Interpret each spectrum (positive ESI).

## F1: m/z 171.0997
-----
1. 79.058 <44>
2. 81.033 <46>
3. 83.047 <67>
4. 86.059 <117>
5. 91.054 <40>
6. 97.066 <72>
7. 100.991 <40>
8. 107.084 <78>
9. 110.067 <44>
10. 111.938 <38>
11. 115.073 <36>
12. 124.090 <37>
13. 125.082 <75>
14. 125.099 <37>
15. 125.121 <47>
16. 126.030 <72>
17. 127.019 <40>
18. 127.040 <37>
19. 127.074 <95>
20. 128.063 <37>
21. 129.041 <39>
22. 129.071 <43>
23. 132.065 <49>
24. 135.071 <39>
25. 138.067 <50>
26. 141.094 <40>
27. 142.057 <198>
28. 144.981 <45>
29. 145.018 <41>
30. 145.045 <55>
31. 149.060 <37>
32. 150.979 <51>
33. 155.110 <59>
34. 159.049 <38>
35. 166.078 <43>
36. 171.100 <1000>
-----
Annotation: Precursor loses CH2O2 + H2O to 107.084. Eluted at 2.8 min.

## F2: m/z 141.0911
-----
1. 83.085 <102> "C6H11+"
2. 85.028 <1000> "C4H5O2+"
3. 86.032 <78>
4. 95.017 <47>
5. 95.047 <109>
6. 97.030 <90>
7. 97.065 <62> "C6H9O+"
8. 97.103 <50>
9. 99.082 <47>
10. 108.037 <50>
11. 113.091 <44>
12. 123.082 <32>
13. 124.991 <41>
14. 125.094 <34>
15. 141.091 <723> "precursor"
-----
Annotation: Tentative composition C8H13O2+. A better scan would help confirm this. (p = 0.86). Eluted at 3.0 min.

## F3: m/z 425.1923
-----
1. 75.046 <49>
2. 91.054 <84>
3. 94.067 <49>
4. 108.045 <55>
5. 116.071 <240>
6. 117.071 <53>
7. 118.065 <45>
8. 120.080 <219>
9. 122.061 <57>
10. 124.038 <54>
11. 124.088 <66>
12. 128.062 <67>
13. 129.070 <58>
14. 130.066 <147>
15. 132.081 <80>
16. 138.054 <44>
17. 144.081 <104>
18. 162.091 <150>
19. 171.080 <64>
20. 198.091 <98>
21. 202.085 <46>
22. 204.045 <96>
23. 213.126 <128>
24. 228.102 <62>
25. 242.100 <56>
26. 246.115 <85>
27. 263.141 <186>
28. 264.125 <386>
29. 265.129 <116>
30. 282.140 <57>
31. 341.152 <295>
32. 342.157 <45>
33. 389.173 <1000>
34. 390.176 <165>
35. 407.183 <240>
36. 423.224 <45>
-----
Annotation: Likely formula C20H28N2O8 ([M+H]+, ion C20H29N2O8+). Eluted at 2.7 min.

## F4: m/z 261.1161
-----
1. 118.064 <40>
2. 143.107 <34>
3. 160.062 <111>
4. 166.066 <40>
5. 167.073 <417> "C12H9N+•"
6. 172.062 <107>
7. 173.068 <37>
8. 188.057 <37>
9. 194.096 <33>
10. 201.033 <45>
11. 202.044 <47>
12. 230.074 <1000> "C14H13ClN+"
13. 231.078 <158>
14. 232.071 <218>
-----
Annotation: Tentatively 3-(4-chlorophenyl)-N-methyl-3-pyridin-2-ylpropan-1-amine, CNCCC(c1ccc(Cl)cc1)c1ccccn1 (C15H17ClN2, [M+H]+). Class: Benzene and substituted derivatives. (p = 0.66). Eluted at 2.9 min.
Possible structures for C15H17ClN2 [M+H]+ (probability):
3-(4-chlorophenyl)-N-methyl-3-pyridin-2-ylpropan-1-amine, CNCCC(c1ccc(Cl)cc1)c1ccccn1 (0.66)
something else (0.34)

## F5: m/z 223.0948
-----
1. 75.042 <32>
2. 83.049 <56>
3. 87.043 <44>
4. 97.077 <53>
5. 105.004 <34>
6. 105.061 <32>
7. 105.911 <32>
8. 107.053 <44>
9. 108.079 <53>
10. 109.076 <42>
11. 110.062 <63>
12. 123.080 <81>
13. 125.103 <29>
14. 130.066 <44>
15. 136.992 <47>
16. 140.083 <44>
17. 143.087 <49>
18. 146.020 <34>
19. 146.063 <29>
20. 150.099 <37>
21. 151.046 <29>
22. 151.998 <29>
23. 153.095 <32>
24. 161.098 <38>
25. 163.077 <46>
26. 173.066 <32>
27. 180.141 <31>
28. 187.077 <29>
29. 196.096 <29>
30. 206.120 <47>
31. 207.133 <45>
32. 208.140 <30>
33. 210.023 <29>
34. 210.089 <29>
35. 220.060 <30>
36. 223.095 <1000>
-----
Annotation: Tentative composition C10H16NaO4+. Eluted at 2.7 min.

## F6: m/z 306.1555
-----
1. 79.052 <98>
2. 82.064 <737> "C5H8N+"
3. 83.048 <474> "C5H7O+"
4. 99.043 <108> "C5H7O2+"
5. 100.075 <264>
6. 110.062 <76>
7. 111.043 <207> "C6H7O2+"
8. 114.093 <101>
9. 124.076 <127> "C7H10NO+"
10. 128.070 <543> "C6H10NO2+"
11. 129.055 <151> "C6H9O3+"
12. 129.090 <88>
13. 132.069 <92>
14. 136.063 <76>
15. 136.112 <103> "C9H14N+"
16. 141.043 <73>
17. 142.087 <424> "C7H12NO2+"
18. 143.105 <109>
19. 144.070 <76>
20. 144.083 <70>
21. 170.078 <114>
22. 171.109 <73>
23. 174.117 <222>
24. 188.096 <173>
25. 198.134 <70>
26. 200.092 <1000> "C9H14NO4+"
27. 201.094 <139>
28. 216.124 <107> "C10H18NO4+"
29. 260.112 <584>
30. 261.117 <146>
31. 270.169 <89>
32. 288.147 <96>
33. 288.179 <117>
34. 289.176 <79>
35. 290.100 <120>
36. 304.184 <105>
-----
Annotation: Tentative composition C13H24NO7+. A better scan would help confirm this. (p = 0.80). Eluted at 2.8 min.

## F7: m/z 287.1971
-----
1. 82.064 <136> "C5H8N+"
2. 86.060 <220> "C4H8NO+"
3. 86.096 <88> "C5H12N+"
4. 95.072 <38>
5. 99.044 <41> "C5H7O2+"
6. 100.076 <103> "C5H10NO+"
7. 102.095 <47>
8. 105.070 <43> "C8H9+"
9. 108.080 <37>
10. 110.096 <39>
11. 116.068 <75>
12. 120.079 <45>
13. 123.045 <74> "C7H7O2+"
14. 123.096 <43>
15. 126.089 <71>
16. 128.108 <746> "C7H14NO+"
17. 129.089 <38>
18. 129.110 <60>
19. 132.100 <41>
20. 142.123 <1000> "C8H16NO+"
21. 143.060 <39>
22. 143.120 <229>
23. 144.123 <50>
24. 146.084 <54>
25. 160.096 <42> "C7H14NO3+"
26. 171.112 <92> "C8H15N2O2+"
27. 174.113 <51> "C8H16NO3+"
28. 194.152 <49>
29. 217.019 <48>
30. 239.147 <41>
31. 267.169 <74>
32. 268.161 <46>
33. 268.186 <36>
34. 269.152 <40>
35. 285.181 <241>
36. 287.197 <133> "precursor"
-----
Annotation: Likely formula C14H26N2O4 ([M+H]+, ion C14H27N2O4+). Class: Carboxylic acids and derivatives. A better scan would help confirm this. (p = 0.90). Eluted at 2.7 min.

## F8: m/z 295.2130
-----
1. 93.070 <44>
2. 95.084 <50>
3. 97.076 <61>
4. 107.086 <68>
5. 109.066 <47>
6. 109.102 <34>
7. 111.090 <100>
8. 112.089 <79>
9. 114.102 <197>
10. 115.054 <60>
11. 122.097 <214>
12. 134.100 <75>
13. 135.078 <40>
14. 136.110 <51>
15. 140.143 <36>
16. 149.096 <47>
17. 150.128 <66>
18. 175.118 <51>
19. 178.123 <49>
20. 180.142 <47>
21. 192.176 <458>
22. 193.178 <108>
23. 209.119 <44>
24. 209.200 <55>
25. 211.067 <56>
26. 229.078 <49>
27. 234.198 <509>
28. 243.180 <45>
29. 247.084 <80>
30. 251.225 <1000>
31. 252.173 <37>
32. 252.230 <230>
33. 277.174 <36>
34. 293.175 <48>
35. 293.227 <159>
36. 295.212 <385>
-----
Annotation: By mass alone: 150.128 C10H16N+, 115.054 C9H7+, 114.102 C5H12N3+, 107.086 C8H11+, 97.076 C5H9N2+. Eluted at 3.2 min.

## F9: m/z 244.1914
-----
1. 82.064 <33>
2. 86.096 <73> "C5H12N+"
3. 95.085 <71> "C7H11+"
4. 99.080 <35>
5. 107.050 <42>
6. 111.080 <35>
7. 138.129 <57>
8. 142.122 <90> "C8H16NO+"
9. 146.081 <46> "C6H12NO3+"
10. 149.096 <39>
11. 156.138 <52> "C9H18NO+"
12. 163.111 <68> "C11H15O+"
13. 173.096 <51>
14. 191.107 <43>
15. 198.185 <1000> "C12H24NO+"
16. 199.190 <148>
17. 207.142 <42>
18. 209.117 <55>
19. 244.194 <203> "precursor"
-----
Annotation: Ion formula C13H26NO3+; adduct and structure open. A better scan would help confirm this. (p = 0.97). Eluted at 3.0 min.

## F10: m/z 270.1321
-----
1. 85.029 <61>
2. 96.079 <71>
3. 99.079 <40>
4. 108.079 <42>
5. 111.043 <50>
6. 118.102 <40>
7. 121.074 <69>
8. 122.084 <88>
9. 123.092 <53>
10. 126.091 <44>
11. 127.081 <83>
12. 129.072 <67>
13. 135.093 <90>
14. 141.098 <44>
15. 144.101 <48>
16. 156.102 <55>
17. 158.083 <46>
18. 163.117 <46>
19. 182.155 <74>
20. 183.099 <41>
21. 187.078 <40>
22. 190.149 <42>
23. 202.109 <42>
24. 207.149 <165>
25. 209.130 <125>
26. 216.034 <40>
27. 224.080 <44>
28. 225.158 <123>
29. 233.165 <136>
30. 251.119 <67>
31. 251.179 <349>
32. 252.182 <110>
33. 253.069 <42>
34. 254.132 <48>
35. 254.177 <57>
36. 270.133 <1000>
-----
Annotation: Ion formula C11H21NNaO5+; adduct and structure open. This ion alone may not settle the call. Eluted at 2.7 min.

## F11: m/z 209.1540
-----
1. 79.055 <37>
2. 81.069 <43>
3. 83.049 <34>
4. 83.085 <34>
5. 93.070 <58> "C7H9+"
6. 95.048 <47>
7. 95.085 <187> "C7H11+"
8. 99.046 <83>
9. 105.033 <701> "C7H5O+"
10. 105.068 <43>
11. 106.040 <33>
12. 107.085 <74> "C8H11+"
13. 109.100 <192> "C8H13+"
14. 119.083 <127>
15. 121.102 <61>
16. 126.104 <36>
17. 127.076 <41> "C7H11O2+"
18. 127.114 <40>
19. 131.049 <43>
20. 133.101 <124> "C10H13+"
21. 135.081 <43> "C9H11O+"
22. 135.116 <144> "C10H15+"
23. 137.094 <76>
24. 138.099 <44>
25. 145.099 <60>
26. 149.060 <1000>
27. 151.077 <34>
28. 151.112 <112> "C10H15O+"
29. 153.092 <95>
30. 163.114 <53>
31. 173.133 <39>
32. 175.147 <74>
33. 180.100 <44>
34. 191.118 <49>
35. 193.117 <49>
36. 193.165 <40>
-----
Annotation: Ion formula C13H21O2+; adduct and structure open. A better scan would help confirm this. (p = 0.97). Eluted at 3.3 min.
Possible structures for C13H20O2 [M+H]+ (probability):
CC(=O)C=CC12OC1(C)CCCC2(C)C (0.41)
hydroxy-beta-ionone, CC(=O)C=CC1=C(C)CC(O)CC1(C)C (0.06)
Nectriatone C, CC(=O)C=CC1(C)C(C)CCC(=O)C1C (0.04)
something else (0.49)

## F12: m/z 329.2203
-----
1. 81.070 <101> "C6H9+"
2. 93.070 <96> "C7H9+"
3. 95.047 <142> "C4H5N3+•"
4. 95.086 <261> "C7H11+"
5. 97.065 <160> "C6H9O+"
6. 99.042 <74>
7. 99.083 <92>
8. 105.034 <146> "C7H5O+"
9. 107.083 <84>
10. 109.101 <206> "C8H13+"
11. 119.085 <155> "C9H11+"
12. 125.098 <105>
13. 127.038 <98> "C4H5N3O2+•"
14. 127.075 <97> "C7H11O2+"
15. 133.066 <102>
16. 137.060 <427> "C8H9O2+"
17. 139.079 <86>
18. 149.060 <455> "C9H9O2+"
19. 149.097 <110> "C10H13O+"
20. 151.067 <74>
21. 151.114 <80>
22. 153.089 <80> "C7H11N3O+•"
23. 155.104 <245>
24. 158.094 <79>
25. 163.079 <207>
26. 163.111 <89> "C9H13N3+•"
27. 175.120 <131> "C6H15N4O2+"
28. 181.172 <74>
29. 183.114 <100>
30. 189.135 <93> "C7H17N4O2+"
31. 191.141 <81>
32. 295.131 <80>
33. 327.173 <132>
34. 327.191 <135>
35. 327.225 <219>
36. 329.220 <1000> "precursor"
-----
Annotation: Tentative composition C15H29N4O4+. A better scan would help confirm this. (p = 0.67). Eluted at 2.9 min.

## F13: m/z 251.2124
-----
1. 81.069 <11>
2. 83.049 <16> "C5H7O+"
3. 99.047 <10>
4. 99.081 <10>
5. 107.074 <11>
6. 111.092 <264> "C6H11N2+"
7. 112.090 <12>
8. 119.075 <11>
9. 120.079 <11>
10. 121.100 <10>
11. 123.084 <14>
12. 136.080 <13>
13. 143.086 <11>
14. 144.083 <12>
15. 150.053 <12>
16. 152.069 <9>
17. 158.041 <12>
18. 166.123 <15> "C10H16NO+"
19. 169.089 <11>
20. 175.110 <10>
21. 176.069 <10>
22. 177.085 <10>
23. 190.141 <8>
24. 190.158 <10>
25. 193.080 <8>
26. 194.121 <11>
27. 204.140 <8>
28. 210.152 <10>
29. 222.164 <13>
30. 233.205 <11>
31. 235.135 <8>
32. 235.183 <11>
33. 241.036 <8>
34. 251.213 <1000> "precursor"
-----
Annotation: Tentative composition C15H27N2O+. (p = 0.65). Eluted at 3.0 min.

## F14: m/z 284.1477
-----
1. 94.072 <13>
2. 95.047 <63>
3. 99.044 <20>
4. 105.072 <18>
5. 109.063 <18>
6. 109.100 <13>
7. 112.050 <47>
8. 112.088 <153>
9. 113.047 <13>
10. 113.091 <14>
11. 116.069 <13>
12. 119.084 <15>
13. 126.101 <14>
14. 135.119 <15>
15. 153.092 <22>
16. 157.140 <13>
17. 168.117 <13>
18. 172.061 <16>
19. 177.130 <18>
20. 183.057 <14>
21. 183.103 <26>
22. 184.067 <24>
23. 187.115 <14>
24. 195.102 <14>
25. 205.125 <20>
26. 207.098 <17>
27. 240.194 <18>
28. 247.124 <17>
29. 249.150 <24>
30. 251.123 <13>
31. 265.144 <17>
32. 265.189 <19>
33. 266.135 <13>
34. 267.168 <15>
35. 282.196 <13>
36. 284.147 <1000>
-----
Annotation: By mass alone: 112.050 C4H6N3O+, 99.044 C5H7O2+. Eluted at 2.9 min.

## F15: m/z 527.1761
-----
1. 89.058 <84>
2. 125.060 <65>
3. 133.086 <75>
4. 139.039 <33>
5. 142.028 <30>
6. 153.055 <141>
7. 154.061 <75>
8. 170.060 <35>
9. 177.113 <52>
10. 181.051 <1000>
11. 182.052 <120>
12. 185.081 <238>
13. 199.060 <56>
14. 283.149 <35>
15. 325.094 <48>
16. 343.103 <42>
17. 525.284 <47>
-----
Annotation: Ion formula C24H31O13+; adduct and structure open. A better scan would help confirm this. Eluted at 3.0 min.

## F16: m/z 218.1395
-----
1. 99.043 <175>
2. 107.074 <35>
3. 119.085 <34>
4. 123.078 <31>
5. 125.064 <31>
6. 127.076 <119>
7. 137.094 <34>
8. 139.077 <41>
9. 141.093 <47>
10. 142.095 <31>
11. 144.078 <45>
12. 155.109 <71>
13. 163.073 <37>
14. 165.093 <133>
15. 183.102 <1000> "C10H15O3+"
16. 184.106 <70>
17. 185.111 <33>
18. 201.111 <57> "C10H17O4+"
-----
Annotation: Likely formula C10H16O4 ([M+NH4]+, ion C10H20NO4+). A better scan would help confirm this. (p = 0.92). Eluted at 2.7 min.
Possible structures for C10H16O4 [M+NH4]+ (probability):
6,9-dioxo-decanoic acid, CC(=O)CCC(=O)CCCCC(=O)O (0.16)
something else (0.84)

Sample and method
Sample origin: Homo sapiens
Acquired on: maXis
Study design: Fecal metabolomics of infants, comparing those who responded to rotavirus vaccine with those who did not. Stool extracts were profiled by untargeted LC-MS/MS alongside blanks and pooled QC samples.
Preparation in this study: Stool extracted with 90% ethanol, diluted 2x, injected in 50% methanol; C18 reversed-phase UHPLC, Bruker maXis Impact QTOF, positive mode LC-MS/MS.
Clinical group: rotavirus vaccine responder
Extract: 90% ethanol
Cesarean delivery: No
Treatment: antibiotic use: <1 month
Material: stool
Dataset: CMI - UVA Fecal Metabolomics Rotavirus Dataset
Tags: CMI, GNPS, Fecal, Metabolomics
